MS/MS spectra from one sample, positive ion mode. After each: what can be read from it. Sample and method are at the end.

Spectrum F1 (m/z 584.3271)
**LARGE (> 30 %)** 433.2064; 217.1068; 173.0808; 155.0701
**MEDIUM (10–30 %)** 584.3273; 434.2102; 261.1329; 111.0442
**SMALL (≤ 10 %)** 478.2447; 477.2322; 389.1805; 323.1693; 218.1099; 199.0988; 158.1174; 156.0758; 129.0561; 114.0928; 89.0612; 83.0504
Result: Assigned ions: 323.1693 C14H27O8+, 261.1329 C12H21O6+, 217.1068 C10H17O5+, 111.0442 C6H7O2+. C26H50NO13+; most likely C26H46O13 as [M+NH4]+. No structure assigned. Elutes at 208 s.
Chance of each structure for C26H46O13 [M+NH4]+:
- CCOCCOCCOC(=O)CCCCC(=O)OCCOCCOC(=O)CCCCC(=O)OCCOCCO (in silico): 12%
- none of these: 88%

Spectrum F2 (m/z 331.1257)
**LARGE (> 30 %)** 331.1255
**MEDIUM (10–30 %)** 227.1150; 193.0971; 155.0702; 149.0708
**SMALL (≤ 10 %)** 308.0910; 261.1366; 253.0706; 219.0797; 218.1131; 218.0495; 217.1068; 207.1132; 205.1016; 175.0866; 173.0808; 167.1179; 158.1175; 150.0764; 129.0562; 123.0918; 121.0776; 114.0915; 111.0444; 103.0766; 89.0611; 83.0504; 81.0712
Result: C15H20N2NaO5+; most likely C15H20N2O5 as [M+Na]+. No structure assigned. This ion alone may not settle the call. Elutes at 207 s.

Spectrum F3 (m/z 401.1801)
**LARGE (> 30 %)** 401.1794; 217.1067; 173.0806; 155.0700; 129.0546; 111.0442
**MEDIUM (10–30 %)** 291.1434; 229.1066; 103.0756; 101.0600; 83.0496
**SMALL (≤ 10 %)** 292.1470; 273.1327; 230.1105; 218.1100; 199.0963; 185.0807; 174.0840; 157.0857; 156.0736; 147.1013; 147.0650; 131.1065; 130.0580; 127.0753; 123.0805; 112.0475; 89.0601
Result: C17H30NaO9+; most likely C17H30O9 as [M+Na]+. No structure assigned. This ion alone may not settle the call. Elutes at 210 s.

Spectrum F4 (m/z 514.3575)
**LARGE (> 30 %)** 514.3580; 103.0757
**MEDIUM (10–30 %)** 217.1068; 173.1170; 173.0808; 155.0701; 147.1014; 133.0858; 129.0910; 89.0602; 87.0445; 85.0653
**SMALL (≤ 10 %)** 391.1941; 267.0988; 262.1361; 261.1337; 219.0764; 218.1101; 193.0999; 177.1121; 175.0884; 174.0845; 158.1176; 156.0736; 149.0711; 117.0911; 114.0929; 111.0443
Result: Low-mass fragments fit 89.0602 C4H9O2+, 87.0445 C4H7O2+. Often a marker: 89.0602 (polyethylene glycol unit); isomers are possible. Elutes at 205 s.

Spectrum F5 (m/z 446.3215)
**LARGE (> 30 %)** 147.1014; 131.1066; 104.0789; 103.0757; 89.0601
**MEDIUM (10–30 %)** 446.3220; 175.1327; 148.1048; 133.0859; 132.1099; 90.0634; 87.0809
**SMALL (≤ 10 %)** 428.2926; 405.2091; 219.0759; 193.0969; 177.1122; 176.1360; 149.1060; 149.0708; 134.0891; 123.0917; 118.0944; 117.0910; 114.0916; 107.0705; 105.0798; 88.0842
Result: C20H46NO9+; most likely C20H42O9 as [M+NH4]+. No structure assigned. What was isolated is the M+2 isotope of that ion. Elutes at 212 s.

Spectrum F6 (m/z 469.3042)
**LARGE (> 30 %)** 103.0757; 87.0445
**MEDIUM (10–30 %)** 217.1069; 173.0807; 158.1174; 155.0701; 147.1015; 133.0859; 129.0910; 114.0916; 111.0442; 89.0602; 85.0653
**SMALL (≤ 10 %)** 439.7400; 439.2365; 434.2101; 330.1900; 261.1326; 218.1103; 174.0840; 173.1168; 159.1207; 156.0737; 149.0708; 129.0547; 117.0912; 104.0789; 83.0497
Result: Ion formula probably C22H45O10+. This ion alone may not settle the call. Elutes at 210 s.

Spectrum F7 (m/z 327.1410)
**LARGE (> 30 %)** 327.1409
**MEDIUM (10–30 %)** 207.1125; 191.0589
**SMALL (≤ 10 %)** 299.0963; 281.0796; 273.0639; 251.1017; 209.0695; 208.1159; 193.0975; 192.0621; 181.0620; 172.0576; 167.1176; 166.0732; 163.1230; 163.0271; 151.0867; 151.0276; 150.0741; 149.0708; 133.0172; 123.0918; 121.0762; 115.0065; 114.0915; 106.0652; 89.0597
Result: Reads as calcium adduct ion (CaC14H27N2O2S+). Elutes at 209 s.

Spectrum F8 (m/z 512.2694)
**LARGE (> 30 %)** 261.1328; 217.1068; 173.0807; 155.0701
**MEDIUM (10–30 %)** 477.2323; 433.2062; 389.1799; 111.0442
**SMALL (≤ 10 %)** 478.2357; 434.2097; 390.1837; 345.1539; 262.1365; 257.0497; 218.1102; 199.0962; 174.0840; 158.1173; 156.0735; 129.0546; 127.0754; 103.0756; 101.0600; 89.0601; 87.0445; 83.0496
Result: Fragment formulas: 477.2323 C22H37O11+, 433.2062 C20H33O10+, 261.1328 C12H21O6+, 217.1068 C10H17O5+. Ion formula probably C22H42NO12+. Elutes at 203 s.
Chance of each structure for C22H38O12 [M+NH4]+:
- O=C(CCCCC(=O)OCCOC(=O)CCCCC(=O)OCCOCCO)OCCOCCO (in silico): 15%
- none of these: 85%

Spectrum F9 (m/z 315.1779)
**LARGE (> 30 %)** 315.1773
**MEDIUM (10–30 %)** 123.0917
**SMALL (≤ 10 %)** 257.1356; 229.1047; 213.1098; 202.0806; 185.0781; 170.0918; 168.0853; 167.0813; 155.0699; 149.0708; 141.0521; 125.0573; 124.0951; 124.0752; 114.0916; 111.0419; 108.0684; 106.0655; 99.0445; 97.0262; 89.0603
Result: Peaks explained: 141.0521 C5H10NaO3+, 111.0419 C4H8NaO2+. Ion formula probably C14H28NaO6+. Elutes at 207 s.

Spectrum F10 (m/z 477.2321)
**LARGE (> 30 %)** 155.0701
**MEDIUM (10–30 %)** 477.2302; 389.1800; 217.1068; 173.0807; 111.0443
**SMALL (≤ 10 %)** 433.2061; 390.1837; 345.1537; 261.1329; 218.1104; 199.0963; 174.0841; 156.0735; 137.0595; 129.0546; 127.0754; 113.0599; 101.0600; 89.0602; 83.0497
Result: Assigned ions: 433.2061 C20H33O10+, 389.1800 C18H29O9+, 261.1329 C12H21O6+, 217.1068 C10H17O5+, 111.0443 C6H7O2+, 83.0497 C5H7O+. C22H37O11+; most likely C22H36O11 as [M+H]+. No structure assigned. Elutes at 203 s.
Chance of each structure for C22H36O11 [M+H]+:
- O=C1CCCCC(=O)OCCOCCOC(=O)CCCCC(=O)OCCOCCOCCO1 (in silico): 20%
- none of these: 80%

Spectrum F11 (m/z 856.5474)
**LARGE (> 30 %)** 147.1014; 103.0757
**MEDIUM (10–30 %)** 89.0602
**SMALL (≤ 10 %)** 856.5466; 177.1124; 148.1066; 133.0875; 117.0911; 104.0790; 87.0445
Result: Peaks explained: 147.1014 C7H15O3+, 133.0875 C6H13O3+, 117.0911 C6H13O2+, 103.0757 C5H11O2+, 89.0602 C4H9O2+, 87.0445 C4H7O2+. [M+NH4]+ of C38H78O19; best candidate, uncertain: COCCOCCOCCOCCOCCOCCOCCOCCOCCOCCOCCOCCOCCOCCOCCOCCOCCOCCOC. Class: Organooxygen compounds. Elutes at 209 s.
Chance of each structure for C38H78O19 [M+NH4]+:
- COCCOCCOCCOCCOCCOCCOCCOCCOCCOCCOCCOCCOCCOCCOCCOCCOCCOCCOC: 66%
- none of these: 34%

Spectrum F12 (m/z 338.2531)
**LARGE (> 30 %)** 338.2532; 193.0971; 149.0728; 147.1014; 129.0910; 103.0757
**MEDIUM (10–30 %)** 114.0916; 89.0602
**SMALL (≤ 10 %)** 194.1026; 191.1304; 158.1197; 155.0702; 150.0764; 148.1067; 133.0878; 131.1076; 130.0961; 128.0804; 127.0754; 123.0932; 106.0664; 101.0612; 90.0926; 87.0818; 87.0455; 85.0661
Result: Ion formula probably C16H36NO6+. This ion alone may not settle the call. Elutes at 208 s.

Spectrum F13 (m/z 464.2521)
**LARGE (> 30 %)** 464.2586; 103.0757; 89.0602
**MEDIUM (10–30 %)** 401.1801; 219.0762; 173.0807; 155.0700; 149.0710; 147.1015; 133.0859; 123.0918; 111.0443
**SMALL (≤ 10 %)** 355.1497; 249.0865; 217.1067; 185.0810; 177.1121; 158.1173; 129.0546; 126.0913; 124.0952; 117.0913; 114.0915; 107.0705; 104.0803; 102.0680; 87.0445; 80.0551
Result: Low-mass fragments fit 89.0602 C4H9O2+, 87.0445 C4H7O2+. Often a marker: 89.0602 (polyethylene glycol unit); isomers are possible. Elutes at 211 s.

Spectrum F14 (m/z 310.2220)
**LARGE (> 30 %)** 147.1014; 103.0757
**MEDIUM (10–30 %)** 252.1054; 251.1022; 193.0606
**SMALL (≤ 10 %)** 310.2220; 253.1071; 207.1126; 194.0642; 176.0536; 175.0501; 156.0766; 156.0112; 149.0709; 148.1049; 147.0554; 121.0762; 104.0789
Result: Tentative formulas, best first: C14H32NO6+ (score 0.14, explains 39%). Elutes at 208 s.

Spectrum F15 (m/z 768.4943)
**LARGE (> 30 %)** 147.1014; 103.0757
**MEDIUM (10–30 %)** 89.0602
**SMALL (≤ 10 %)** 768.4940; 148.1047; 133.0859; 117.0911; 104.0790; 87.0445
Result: [M+NH4]+ of C34H70O17; best candidate, uncertain: COCCOCCOCCOCCOCCOCCOCCOCCOCCOCCOCCOCCOCCOCCOCCOCCOC. Class: Organooxygen compounds. Elutes at 204 s.
Chance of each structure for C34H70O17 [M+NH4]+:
- COCCOCCOCCOCCOCCOCCOCCOCCOCCOCCOCCOCCOCCOCCOCCOCCOC: 64%
- none of these: 36%

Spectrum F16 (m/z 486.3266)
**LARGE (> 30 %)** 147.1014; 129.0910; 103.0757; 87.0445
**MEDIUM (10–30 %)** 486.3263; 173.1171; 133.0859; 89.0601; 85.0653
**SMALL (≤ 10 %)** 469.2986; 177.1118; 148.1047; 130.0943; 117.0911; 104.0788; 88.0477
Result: Assigned ions: 103.0757 C5H11O2+, 87.0445 C4H7O2+. [M+NH4]+ of C22H44O10; best candidate, uncertain: C=CCOCCOCCOCCOCCOCCOCCOCCOCCOCCOC. Class: Organooxygen compounds. Elutes at 210 s.
Chance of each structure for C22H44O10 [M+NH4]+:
- C=CCOCCOCCOCCOCCOCCOCCOCCOCCOCCOC: 61%
- none of these: 39%

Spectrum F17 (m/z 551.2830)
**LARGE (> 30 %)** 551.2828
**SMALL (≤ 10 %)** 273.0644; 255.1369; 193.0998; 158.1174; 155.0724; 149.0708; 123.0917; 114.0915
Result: Ion formula C24H48KO11+; adduct and structure open. This ion alone may not settle the call. Elutes at 210 s.

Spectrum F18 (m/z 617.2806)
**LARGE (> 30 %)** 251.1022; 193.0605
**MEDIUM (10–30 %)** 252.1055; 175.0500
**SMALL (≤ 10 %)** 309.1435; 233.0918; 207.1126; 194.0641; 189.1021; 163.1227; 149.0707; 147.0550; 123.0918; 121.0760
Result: Ion formula probably C30H41N4O10+. Class: Benzene and substituted derivatives. Elutes at 207 s.

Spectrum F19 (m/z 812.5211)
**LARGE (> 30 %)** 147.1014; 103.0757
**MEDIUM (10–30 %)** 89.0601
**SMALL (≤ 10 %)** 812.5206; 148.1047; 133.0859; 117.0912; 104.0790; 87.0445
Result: Fragment formulas: 147.1014 C7H15O3+, 133.0859 C6H13O3+, 103.0757 C5H11O2+, 89.0601 C4H9O2+. [M+NH4]+ of C36H74O18; best candidate, uncertain: COCCOCCOCCOCCOCCOCCOCCOCCOCCOCCOCCOCCOCCOCCOCCOCCOCCOC. Class: Organooxygen compounds. Elutes at 206 s.
Chance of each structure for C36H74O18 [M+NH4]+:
- COCCOCCOCCOCCOCCOCCOCCOCCOCCOCCOCCOCCOCCOCCOCCOCCOCCOC: 58%
- COCCOCCOCCOCCOCCOCC(COCCOCCOCCOCCOCCOC)OCCOCCOCCOCCOCCOC: 5%
- none of these: 37%

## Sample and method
Organism: Homo sapiens
MS platform: Q Exactive
Preparation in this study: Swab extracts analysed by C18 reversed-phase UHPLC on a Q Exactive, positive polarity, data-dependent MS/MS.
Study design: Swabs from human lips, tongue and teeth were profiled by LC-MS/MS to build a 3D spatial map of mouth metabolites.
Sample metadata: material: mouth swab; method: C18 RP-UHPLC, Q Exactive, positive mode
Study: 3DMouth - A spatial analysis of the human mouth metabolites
